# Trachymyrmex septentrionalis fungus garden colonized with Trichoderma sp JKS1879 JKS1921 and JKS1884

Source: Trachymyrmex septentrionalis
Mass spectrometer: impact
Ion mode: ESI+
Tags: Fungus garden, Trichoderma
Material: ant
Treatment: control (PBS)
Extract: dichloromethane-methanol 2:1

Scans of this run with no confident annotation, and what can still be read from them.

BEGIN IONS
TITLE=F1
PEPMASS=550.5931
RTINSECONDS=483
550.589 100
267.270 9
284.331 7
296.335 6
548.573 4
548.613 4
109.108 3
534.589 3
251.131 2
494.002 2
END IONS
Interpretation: Formula candidates: C37H76NO+, score 0.35.

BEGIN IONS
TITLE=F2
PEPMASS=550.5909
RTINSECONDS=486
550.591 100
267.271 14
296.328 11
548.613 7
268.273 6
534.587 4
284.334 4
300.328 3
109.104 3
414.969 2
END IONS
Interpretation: Best ion formula, uncertain: C37H76NO+.

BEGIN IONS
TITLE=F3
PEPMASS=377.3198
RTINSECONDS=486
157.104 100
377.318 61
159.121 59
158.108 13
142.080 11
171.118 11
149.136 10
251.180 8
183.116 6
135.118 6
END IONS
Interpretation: By mass alone: 171.118 C13H15+, 135.118 C10H15+.

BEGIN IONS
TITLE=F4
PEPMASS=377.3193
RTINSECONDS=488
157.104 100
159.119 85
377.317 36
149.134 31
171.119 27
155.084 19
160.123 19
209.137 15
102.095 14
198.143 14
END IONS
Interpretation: Best ion formula, uncertain: C28H41+. Another ion of the same compound would help confirm this. Much of the strong signal is not assigned to this ion.

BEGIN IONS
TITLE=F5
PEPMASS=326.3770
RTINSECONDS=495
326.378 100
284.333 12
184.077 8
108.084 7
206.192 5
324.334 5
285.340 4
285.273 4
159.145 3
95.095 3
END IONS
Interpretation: Best ion formula, uncertain: C22H48N+.

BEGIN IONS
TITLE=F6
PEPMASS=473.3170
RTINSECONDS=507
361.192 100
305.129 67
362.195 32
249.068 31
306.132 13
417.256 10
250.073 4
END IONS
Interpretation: Formula candidates: C31H41N2O2+, score 0.11.

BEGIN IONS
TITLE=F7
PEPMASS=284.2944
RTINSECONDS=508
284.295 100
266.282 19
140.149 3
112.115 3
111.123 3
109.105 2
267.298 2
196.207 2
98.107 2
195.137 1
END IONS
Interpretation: Likely formula C18H37NO ([M+H]+, ion C18H38NO+).

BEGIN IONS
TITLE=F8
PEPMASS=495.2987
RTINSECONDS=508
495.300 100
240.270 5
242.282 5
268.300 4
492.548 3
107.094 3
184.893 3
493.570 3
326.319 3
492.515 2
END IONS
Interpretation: Best ion formula, uncertain: C33H39N2O2+. This scan alone may not settle the call.

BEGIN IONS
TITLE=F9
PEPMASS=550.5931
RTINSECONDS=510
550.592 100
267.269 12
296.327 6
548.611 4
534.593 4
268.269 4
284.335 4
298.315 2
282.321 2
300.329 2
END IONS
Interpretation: Best ion formula, uncertain: C37H76NO+. This scan alone may not settle the call.

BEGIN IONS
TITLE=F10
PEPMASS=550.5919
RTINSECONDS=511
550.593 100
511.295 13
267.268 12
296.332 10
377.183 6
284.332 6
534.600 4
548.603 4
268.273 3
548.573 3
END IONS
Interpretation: Best ion formula, uncertain: C37H76NO+.

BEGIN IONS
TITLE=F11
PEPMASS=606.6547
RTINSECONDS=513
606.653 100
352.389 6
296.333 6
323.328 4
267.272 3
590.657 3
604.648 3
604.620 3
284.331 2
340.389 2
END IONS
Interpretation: Best ion formula, uncertain: C41H84NO+. This scan alone may not settle the call.

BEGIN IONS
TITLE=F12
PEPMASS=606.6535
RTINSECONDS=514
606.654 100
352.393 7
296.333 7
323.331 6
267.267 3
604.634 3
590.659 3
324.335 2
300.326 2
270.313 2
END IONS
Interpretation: Best ion formula, uncertain: C41H84NO+.

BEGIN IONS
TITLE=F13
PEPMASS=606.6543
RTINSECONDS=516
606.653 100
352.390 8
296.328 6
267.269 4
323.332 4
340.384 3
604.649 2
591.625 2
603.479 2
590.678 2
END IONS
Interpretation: Best ion formula, uncertain: C41H84NO+. This scan alone may not settle the call.

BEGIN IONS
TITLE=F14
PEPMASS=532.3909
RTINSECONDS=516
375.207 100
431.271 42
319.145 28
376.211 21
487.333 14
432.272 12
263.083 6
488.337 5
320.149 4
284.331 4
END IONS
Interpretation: Best ion formula, uncertain: C32H55NO3P+. This scan alone may not settle the call.

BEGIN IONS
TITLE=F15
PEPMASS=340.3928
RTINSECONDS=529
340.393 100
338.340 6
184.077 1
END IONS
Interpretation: Best ion formula, uncertain: C23H50N+. This scan alone may not settle the call.

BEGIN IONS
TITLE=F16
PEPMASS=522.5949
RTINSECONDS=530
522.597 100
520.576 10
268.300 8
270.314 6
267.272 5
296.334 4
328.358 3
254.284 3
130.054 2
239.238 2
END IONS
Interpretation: Best ion formula, uncertain: C36H76N+.

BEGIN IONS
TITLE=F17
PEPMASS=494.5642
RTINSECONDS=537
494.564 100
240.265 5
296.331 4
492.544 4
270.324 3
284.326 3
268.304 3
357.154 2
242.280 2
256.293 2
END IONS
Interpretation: Best ion formula, uncertain: C34H72N+.

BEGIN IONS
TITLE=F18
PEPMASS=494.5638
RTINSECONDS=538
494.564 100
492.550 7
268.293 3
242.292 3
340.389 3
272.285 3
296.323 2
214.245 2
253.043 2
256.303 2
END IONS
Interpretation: Best ion formula, uncertain: C34H72N+.

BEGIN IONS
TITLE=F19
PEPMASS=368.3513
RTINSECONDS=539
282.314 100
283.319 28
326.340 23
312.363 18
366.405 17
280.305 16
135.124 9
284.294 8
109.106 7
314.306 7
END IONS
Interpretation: The ion is C23H46NO2+.

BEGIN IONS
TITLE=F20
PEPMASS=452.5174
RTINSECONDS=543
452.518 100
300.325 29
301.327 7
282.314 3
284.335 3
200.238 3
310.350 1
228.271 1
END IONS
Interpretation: Best ion formula, uncertain: C31H66N+.

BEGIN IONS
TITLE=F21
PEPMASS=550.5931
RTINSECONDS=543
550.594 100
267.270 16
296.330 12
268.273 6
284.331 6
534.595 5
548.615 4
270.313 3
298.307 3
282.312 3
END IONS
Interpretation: Best ion formula, uncertain: C37H76NO+. This scan alone may not settle the call.

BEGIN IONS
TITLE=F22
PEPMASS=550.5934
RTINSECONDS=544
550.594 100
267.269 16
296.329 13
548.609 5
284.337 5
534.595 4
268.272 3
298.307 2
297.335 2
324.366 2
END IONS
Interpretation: Best ion formula, uncertain: C37H76NO+. This scan alone may not settle the call.

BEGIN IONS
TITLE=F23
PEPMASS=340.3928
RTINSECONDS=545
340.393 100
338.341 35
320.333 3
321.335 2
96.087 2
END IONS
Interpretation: Best ion formula, uncertain: C23H50N+. This scan alone may not settle the call.

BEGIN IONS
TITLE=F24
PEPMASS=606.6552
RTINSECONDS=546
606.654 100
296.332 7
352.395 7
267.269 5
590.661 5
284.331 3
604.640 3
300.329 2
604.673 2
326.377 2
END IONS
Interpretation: Formula candidates: C41H84NO+, score 0.60. Under C41H84NO+: fragment formulas: 352.395 C24H50N+, 300.329 C19H42NO+, 296.332 C20H42N+, 284.331 C19H42N+, 267.269 C18H35O+.

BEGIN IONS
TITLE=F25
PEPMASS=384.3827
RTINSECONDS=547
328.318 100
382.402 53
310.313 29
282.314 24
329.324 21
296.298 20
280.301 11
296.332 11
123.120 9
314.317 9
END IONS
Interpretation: The ion is C24H50NO2+.

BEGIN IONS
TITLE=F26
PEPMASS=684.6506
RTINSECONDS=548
282.279 100 C18H36NO+
264.268 46
666.639 38 C42H84NO4+
300.290 36 C18H38NO2+
648.632 18 C42H82NO3+
283.280 18
265.251 17
667.640 16
384.388 9 C24H50NO2+
318.300 9 C18H40NO3+
END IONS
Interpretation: A weak lead: Cer 42:0;O4, C42H85NO5, [M+H]+. Estimated probability 0.53.

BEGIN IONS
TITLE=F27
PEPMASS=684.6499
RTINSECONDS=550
282.279 100 C18H36NO+
264.269 52 C18H34N+
300.290 52 C18H38NO2+
666.638 38 C42H84NO4+
283.281 23
667.642 20
265.253 20 C18H33O+
252.270 12 C17H34N+
648.628 11 C42H82NO3+
384.384 7 C24H50NO2+
END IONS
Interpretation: A weak lead: Cer 42:0;O4, C42H85NO5, [M+H]+. Estimated probability 0.53.

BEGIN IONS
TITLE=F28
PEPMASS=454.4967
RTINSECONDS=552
300.326 100 C19H42NO+
452.518 76
301.330 20
282.316 10 C19H40N+
187.037 6
END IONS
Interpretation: Best ion formula, uncertain: C30H64NO+. Estimated probability 0.81.

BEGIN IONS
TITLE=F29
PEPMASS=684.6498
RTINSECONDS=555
282.279 100 C18H36NO+
300.289 45 C18H38NO2+
264.268 42 C18H34N+
666.638 37 C42H84NO4+
283.282 21
265.255 20 C18H33O+
667.641 17
648.625 15
301.291 10
252.270 9 C17H34N+
END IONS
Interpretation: A weak lead: Cer 42:0;O4, C42H85NO5, [M+H]+. Estimated probability 0.53.

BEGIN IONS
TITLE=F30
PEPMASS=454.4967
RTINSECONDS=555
300.326 100 C19H42NO+
452.517 59
301.328 20
282.317 5 C19H40N+
END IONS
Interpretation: Best ion formula, uncertain: C30H64NO+. Estimated probability 0.81.
